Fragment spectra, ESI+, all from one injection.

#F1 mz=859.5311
strong (>30%): 599.505 [C39H67O4+] 283.018 600.505
medium (5-30%): 601.514 [C39H69O4+] 263.235 [C18H31O+] 859.530 [precursor] 602.515 597.494 337.274 [C21H37O3+] 284.024 856.510
weak (<5%): 577.512 574.491 802.525 857.502 95.083 109.100 575.500
Assignment: A weak lead: PI 36:4, C45H79O13P, [M+H]+. Confidence 0.59. Eluted at 455 s.

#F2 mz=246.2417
strong (>30%): 246.242 [precursor]
medium (5-30%): 228.231 [C14H30NO+ loss of H2O] 106.085 [C4H12NO2+] 88.074 102.089 229.235
weak (<5%): 202.219
Assignment: Composition C14H32NO2+; not identified further. This scan alone may not settle the call. Confidence 0.98. Eluted at 304 s.
Structure candidates, most likely first: 0.39 2-[decyl(2-hydroxyethyl)amino]ethanol, CCCCCCCCCCN(CCO)CCO as [M+H]+ | 0.11 Myristic acid, CCCCCCCCCCCCCC(=O)O as [M+NH4]+ | 0.50 none of these

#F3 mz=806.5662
strong (>30%): 806.565 [precursor] 146.981 [C2H5NaO4P+] 623.500 747.494 [C41H73NaO8P+ loss of C3H9N]
medium (5-30%): 601.520 748.501 [C41H74NaO8P+•] 624.501 602.522 184.073 749.498 625.516 504.347 86.095
weak (<5%): 164.991 620.470 803.548 502.334 467.255 [C25H40O6P+]
Assignment: Ion formula probably C44H82NNaO8P+. Likely class: Glycerophospholipids. Confidence 0.74. Eluted at 502 s.

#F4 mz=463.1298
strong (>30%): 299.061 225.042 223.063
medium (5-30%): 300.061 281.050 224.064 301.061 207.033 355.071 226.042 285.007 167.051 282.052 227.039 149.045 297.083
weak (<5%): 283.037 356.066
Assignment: No formula scored well. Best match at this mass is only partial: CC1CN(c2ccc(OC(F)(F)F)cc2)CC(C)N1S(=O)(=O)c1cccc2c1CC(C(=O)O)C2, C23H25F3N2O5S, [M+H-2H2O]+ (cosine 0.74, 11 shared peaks). Eluted at 496 s.

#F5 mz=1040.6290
strong (>30%): 575.503 [C37H67O4+] 576.510 [C33H71NO4P+]
medium (5-30%): 220.038 577.520 794.532 [C37H81NO14P+] 795.542 1040.635 [precursor] 152.070 [C8H10NO2+] 466.135
weak (<5%): 824.530 268.055 [C8H15NO7P+] 825.550 578.526 796.539 430.122 842.550 239.235 450.127
Assignment: Likely formula C51H94NO18P ([M+H]+, ion C51H95NO18P+). Confidence 0.80. Eluted at 508 s.

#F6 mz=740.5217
strong (>30%): 603.534
medium (5-30%): 599.504 604.538 600.502 339.289 [C21H39O3+] 265.248 [C16H34NaO+] 601.514 [C37H70NaO4+] 184.071
weak (<5%): 308.291 [C18H39NNaO+] 340.292 123.114 577.524 306.277
Assignment: Ion formula probably C39H76NNaO8P+. Likely class: Glycerophospholipids. This ion alone may not settle the call. Confidence 0.85. Eluted at 488 s.

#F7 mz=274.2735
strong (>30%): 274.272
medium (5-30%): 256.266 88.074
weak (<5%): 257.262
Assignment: Composition C16H36NO2+; not identified further. Eluted at 345 s.

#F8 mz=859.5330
strong (>30%): 599.505 [C39H67O4+] 283.018 600.504
medium (5-30%): 859.534 [precursor] 577.519 [C37H69O4+] 601.512 263.234 578.520 603.535 [C39H71O4+] 856.508
weak (<5%): 284.020 337.273 [C21H37O3+] 123.115 802.527 579.525 146.979 857.502 95.085
Assignment: A weak lead: PI 36:4, C45H79O13P, [M+H]+. Confidence 0.58. Eluted at 483 s.

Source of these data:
Acquired on: maXis
Sample metadata: run type: blank; method: C18 RP-UHPLC, positive mode, maXis Impact
Dataset: GFOP - Food - Plate23 candy complex
MassIVE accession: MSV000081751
